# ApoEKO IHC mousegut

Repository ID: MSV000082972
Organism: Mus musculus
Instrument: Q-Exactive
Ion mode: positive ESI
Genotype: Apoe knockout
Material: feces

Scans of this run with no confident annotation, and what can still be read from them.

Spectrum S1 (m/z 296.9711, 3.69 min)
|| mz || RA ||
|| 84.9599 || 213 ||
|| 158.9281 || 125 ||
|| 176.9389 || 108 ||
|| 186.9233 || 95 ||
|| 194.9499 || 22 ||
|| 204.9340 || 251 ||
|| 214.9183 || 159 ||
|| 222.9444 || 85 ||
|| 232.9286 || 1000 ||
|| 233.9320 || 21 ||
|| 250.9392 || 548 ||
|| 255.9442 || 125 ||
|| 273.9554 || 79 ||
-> Reads as inorganic or metal-containing ion. (p = 0.80)

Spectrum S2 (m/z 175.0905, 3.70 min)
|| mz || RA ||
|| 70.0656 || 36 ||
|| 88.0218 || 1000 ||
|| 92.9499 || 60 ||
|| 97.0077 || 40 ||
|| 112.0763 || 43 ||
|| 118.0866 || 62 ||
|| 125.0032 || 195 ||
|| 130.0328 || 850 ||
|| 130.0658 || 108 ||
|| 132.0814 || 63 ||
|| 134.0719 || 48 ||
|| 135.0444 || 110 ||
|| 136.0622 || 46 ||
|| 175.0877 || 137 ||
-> Precursor loses C2H7N to 130.0328. Formula candidates: C7H15N2OS+ 0.10. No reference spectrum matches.

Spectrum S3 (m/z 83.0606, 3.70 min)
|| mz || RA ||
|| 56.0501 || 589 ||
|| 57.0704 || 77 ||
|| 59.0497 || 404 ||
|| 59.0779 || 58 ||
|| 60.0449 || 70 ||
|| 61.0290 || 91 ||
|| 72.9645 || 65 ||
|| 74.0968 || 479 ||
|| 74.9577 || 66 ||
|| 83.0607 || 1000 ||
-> [M+H]+ of C4H6N2; best candidate, uncertain: Fomepizole, Cc1cn[nH]c1.

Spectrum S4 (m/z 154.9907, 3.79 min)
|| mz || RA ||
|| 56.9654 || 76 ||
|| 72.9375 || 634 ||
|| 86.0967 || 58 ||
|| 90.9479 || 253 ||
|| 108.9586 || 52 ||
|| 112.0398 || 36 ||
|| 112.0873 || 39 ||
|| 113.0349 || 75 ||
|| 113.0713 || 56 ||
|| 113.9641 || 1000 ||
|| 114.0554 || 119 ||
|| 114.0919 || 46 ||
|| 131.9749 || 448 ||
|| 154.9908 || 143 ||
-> Reads as inorganic or metal-containing ion. (p = 0.80)

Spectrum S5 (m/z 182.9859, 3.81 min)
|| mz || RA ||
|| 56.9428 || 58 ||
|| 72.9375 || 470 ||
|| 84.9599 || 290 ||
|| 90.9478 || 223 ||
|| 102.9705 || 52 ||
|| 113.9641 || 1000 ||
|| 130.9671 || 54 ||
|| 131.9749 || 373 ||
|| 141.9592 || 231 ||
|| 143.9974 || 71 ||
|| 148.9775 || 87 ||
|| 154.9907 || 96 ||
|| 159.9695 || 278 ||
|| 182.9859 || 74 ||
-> Reads as inorganic or metal-containing ion. (p = 0.80)

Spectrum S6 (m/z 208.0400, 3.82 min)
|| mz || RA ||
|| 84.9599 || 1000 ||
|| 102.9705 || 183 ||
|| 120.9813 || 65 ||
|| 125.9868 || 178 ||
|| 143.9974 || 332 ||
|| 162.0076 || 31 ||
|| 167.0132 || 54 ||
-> Probably not a sample metabolite as such: calcium adduct ion, CaC7H10N3O2+. (p = 0.80)

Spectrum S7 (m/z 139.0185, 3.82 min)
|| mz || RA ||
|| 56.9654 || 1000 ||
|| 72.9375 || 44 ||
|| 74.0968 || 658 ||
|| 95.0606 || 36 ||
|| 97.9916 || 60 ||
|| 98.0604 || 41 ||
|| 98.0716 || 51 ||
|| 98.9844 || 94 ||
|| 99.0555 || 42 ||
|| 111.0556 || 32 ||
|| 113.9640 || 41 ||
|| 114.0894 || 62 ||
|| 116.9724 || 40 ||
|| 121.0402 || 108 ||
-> No confident formula. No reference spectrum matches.

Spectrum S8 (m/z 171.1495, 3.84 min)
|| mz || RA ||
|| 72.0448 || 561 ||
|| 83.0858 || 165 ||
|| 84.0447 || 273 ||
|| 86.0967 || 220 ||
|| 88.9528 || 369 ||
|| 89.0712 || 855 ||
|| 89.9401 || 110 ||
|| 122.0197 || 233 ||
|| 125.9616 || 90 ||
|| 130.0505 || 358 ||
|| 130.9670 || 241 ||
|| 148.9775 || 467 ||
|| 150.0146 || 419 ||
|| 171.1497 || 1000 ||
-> [M+H]+ of C9H18N2O; best candidate, uncertain: 3-Cyclohexyl-1,1-dimethylurea, CN(C)C(=O)NC1CCCCC1.

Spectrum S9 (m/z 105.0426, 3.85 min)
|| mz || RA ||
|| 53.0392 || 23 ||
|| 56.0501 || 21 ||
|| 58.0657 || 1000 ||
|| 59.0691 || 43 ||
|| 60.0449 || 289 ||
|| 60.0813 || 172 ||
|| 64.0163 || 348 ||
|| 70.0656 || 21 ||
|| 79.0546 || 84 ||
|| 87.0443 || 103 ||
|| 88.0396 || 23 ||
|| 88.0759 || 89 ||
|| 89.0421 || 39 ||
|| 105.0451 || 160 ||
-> Composition C4H6N2Na+; not identified further. This ion alone may not settle the call.

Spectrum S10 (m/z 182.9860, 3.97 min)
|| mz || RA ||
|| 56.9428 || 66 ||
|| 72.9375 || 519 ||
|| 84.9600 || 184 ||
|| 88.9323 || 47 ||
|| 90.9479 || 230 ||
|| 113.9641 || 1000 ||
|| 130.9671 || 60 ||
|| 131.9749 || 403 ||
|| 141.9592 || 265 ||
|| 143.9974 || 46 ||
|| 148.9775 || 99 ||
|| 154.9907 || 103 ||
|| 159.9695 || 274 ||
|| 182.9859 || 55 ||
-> Reads as inorganic or metal-containing ion. (p = 0.80)

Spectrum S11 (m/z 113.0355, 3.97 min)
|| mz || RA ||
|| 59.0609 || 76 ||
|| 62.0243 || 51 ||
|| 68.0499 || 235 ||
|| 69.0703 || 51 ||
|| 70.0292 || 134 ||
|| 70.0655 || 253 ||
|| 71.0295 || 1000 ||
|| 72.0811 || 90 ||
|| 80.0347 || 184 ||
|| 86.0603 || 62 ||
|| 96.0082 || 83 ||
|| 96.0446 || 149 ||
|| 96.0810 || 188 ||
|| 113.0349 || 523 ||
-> Composition C4H5N2O2+; not identified further. Some main peaks are unassigned, so the spectrum may be mixed.

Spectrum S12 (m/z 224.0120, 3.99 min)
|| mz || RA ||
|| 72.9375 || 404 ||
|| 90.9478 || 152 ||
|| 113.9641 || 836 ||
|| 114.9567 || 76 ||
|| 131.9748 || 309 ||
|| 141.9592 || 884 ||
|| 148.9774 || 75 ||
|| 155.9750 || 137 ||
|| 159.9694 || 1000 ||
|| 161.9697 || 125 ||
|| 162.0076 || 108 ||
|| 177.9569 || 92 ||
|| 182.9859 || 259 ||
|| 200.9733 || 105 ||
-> Reads as inorganic or metal-containing ion. (p = 0.80)

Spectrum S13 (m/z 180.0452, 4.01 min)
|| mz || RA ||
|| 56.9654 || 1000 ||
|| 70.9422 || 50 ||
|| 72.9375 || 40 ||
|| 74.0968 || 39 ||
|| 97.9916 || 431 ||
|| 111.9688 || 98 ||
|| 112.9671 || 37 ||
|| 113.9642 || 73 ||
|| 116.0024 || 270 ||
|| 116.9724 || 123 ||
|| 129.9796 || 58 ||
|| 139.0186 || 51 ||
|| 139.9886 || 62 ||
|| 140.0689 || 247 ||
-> Probably not a sample metabolite as such: calcium adduct ion, CaC6H10N3O+. (p = 0.52)

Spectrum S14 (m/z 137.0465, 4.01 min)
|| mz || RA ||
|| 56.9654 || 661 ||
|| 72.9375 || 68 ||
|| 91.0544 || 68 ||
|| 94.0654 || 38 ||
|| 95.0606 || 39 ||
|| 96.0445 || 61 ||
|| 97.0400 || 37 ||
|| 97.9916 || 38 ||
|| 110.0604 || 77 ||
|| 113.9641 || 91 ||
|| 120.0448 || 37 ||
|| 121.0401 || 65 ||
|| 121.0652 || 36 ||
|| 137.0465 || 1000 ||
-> Best ion formula, uncertain: C5H5N4O+. The call may need more than this one scan.

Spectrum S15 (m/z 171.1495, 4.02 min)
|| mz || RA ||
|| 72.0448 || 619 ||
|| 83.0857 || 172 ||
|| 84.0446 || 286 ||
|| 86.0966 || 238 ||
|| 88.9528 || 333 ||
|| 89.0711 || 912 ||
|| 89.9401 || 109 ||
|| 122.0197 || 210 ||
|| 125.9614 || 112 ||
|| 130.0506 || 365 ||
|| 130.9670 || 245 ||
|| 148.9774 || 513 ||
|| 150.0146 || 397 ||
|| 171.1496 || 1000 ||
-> [M+H]+ of C9H18N2O; best candidate, uncertain: 3-Cyclohexyl-1,1-dimethylurea, CN(C)C(=O)NC1CCCCC1.

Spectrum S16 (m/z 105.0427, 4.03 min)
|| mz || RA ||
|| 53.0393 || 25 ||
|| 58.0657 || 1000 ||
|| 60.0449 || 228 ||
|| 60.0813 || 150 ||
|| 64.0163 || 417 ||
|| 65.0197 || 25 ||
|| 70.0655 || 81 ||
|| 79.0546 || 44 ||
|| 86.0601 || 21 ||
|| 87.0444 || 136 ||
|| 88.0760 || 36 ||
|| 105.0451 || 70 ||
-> Composition C4H6N2Na+; not identified further. This ion alone may not settle the call. Some main peaks are unassigned, so the spectrum may be mixed.

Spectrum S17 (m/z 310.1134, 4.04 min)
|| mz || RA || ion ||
|| 60.0449 || 242 || C2H6NO+ ||
|| 80.9481 || 276 ||  ||
|| 112.0397 || 298 || C5H6NO2+ ||
|| 121.0289 || 1000 || C7H5O2+ ||
|| 130.0505 || 245 || C5H8NO3+ ||
|| 136.0397 || 170 || C7H6NO2+ ||
|| 150.0555 || 266 || C8H8NO2+ ||
|| 151.0394 || 241 || C8H7O3+ ||
|| 154.0499 || 233 || C7H8NO3+ ||
|| 167.0345 || 699 || C8H7O4+ ||
|| 179.0345 || 266 || C9H7O4+ ||
|| 197.0451 || 447 || C9H9O5+ ||
|| 232.0823 || 292 || C9H14NO6+ ||
|| 274.0927 || 720 || C11H16NO7+ ||
-> [M+H]+ of C11H19NO9; probably N-acetylneuraminate, CC(=O)NC1C(O)CC(O)(C(=O)O)OC1C(O)C(O)CO or a near isomer. Class: Organooxygen compounds. (p = 0.84).
Chance of each structure for C11H19NO9 [M+H]+: 0.28 N-acetylneuraminate, CC(=O)NC1C(O)CC(O)(C(=O)O)OC1C(O)C(O)CO; 0.06 Aceneuramic acid, CC(=O)NC(C(O)CC(=O)C(=O)O)C(O)C(O)C(O)CO; 0.05 CC(=O)NC1C(O)CC(O)(C(=O)O)OC(CO)C(O)C1O; 0.61 other

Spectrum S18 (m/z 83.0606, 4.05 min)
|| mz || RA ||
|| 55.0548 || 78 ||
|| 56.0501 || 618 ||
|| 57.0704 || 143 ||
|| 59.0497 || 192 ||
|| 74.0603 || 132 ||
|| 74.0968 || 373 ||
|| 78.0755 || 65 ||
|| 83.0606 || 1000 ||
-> [M+H]+ of C4H6N2; best candidate, uncertain: Fomepizole, Cc1cn[nH]c1.

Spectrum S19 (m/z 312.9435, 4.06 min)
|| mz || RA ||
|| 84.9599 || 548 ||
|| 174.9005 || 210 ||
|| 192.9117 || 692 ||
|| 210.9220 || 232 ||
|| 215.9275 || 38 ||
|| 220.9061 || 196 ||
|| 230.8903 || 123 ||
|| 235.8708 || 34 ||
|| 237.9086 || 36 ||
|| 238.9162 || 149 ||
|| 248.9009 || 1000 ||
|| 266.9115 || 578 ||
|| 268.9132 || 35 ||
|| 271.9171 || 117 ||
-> Reads as inorganic or metal-containing ion. (p = 0.80)

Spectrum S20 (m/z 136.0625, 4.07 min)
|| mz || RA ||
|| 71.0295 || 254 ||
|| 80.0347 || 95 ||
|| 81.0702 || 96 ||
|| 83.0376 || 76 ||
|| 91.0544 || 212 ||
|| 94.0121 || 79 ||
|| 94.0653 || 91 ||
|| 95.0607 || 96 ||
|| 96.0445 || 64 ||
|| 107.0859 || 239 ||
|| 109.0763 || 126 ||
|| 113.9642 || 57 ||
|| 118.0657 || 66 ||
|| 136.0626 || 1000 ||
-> Best ion formula, uncertain: C5H6N5+.

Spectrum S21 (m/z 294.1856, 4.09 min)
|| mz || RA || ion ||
|| 58.0657 || 1000 || C3H8N+ ||
|| 59.0690 || 47 ||  ||
|| 80.9481 || 99 ||  ||
|| 82.9453 || 168 ||  ||
|| 83.8937 || 48 ||  ||
|| 84.9600 || 66 ||  ||
|| 90.9769 || 241 ||  ||
|| 91.0544 || 224 || C7H7+ ||
|| 105.0703 || 71 || C8H9+ ||
|| 115.9595 || 52 ||  ||
|| 116.1155 || 47 ||  ||
|| 126.0355 || 53 ||  ||
|| 233.1329 || 301 || C18H17+ ||
|| 294.1858 || 82 || precursor ||
-> Ion C20H24NO+, likely [M+H]+ of C20H23NO; structure open. (p = 0.70).
Chance of each structure for C20H23NO [M+H]+: 0.33 Amitriptylinoxide, C[N+](C)([O-])CCC=C1c2ccccc2CCc2ccccc21; 0.03 1,2,5-trimethyl-4,4-diphenylpiperidin-3-one, CC1C(=O)C(c2ccccc2)(c2ccccc2)C(C)CN1C; 0.64 other

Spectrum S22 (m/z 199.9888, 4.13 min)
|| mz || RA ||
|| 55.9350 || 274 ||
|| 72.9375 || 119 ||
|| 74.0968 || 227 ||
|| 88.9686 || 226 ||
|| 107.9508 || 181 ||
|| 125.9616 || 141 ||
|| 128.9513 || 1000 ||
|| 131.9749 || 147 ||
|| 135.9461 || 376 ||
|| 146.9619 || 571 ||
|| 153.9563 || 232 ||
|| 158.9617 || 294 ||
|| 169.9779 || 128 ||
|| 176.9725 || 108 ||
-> Reads as inorganic or metal-containing ion. (p = 0.80)

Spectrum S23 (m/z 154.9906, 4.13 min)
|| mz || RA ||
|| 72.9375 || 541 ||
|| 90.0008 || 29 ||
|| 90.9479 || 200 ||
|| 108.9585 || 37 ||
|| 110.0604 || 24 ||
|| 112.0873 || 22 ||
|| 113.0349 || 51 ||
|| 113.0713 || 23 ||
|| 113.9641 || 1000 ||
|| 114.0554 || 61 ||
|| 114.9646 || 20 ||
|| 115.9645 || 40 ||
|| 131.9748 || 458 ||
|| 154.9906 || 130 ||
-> Reads as inorganic or metal-containing ion. (p = 0.80)

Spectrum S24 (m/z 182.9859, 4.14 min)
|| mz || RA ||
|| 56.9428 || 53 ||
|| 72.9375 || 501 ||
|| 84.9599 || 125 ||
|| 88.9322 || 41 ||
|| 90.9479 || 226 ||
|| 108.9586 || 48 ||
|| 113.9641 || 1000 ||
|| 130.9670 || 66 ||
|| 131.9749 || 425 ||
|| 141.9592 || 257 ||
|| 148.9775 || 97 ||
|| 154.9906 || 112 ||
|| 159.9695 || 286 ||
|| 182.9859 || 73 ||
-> Reads as inorganic or metal-containing ion. (p = 0.80)

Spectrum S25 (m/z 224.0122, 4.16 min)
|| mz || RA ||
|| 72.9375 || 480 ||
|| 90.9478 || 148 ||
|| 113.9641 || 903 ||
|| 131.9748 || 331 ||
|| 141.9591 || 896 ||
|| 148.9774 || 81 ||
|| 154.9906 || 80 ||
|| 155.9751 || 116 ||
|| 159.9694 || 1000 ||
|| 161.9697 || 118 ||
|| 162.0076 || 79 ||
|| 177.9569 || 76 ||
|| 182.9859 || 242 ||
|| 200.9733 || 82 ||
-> Reads as inorganic or metal-containing ion. (p = 0.80)

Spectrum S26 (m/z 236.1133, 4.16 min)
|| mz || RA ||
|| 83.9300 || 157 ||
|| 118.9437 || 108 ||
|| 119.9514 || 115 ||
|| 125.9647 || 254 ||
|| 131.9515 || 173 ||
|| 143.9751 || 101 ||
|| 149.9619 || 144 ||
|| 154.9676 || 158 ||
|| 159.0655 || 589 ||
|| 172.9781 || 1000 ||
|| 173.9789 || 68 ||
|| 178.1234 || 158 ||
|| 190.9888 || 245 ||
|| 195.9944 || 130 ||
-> Composition C9H18NO6+; not identified further. Some main peaks are unassigned, so the spectrum may be mixed.

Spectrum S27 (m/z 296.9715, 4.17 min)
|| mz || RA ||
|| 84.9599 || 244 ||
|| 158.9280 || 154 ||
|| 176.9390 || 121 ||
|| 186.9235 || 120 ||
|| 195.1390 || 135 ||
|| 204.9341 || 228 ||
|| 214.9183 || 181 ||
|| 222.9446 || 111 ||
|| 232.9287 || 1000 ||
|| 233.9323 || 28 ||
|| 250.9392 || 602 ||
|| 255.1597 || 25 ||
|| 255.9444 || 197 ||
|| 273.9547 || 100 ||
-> Reads as inorganic or metal-containing ion. (p = 0.80)

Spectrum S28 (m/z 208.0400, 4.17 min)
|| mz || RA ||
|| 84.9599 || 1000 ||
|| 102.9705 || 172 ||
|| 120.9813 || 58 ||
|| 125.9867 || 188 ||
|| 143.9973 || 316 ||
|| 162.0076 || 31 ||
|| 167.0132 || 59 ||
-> Probably not a sample metabolite as such: calcium adduct ion, CaC7H10N3O2+. (p = 0.80)

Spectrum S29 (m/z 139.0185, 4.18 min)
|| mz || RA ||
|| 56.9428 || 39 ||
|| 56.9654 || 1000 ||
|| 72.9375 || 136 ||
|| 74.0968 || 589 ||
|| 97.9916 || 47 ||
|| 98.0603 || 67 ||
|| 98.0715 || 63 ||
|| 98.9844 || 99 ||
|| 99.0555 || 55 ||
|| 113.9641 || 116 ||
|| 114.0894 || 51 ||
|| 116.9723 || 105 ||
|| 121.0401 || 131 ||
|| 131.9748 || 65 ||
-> Reads as inorganic or metal-containing ion. This scan alone may not settle the call. (p = 0.78)
